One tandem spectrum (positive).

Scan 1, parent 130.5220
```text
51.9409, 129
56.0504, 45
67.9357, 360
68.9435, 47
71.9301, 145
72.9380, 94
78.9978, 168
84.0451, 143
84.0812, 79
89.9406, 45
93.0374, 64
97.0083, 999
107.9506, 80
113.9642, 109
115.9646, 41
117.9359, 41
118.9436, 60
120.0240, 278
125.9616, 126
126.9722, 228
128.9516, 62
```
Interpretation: Reads as inorganic or metal-containing ion. This scan alone may not settle the call. (p = 0.78). RT = 15.8 min

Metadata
Instrument: Q Exactive
Run type: pooled QC
Study: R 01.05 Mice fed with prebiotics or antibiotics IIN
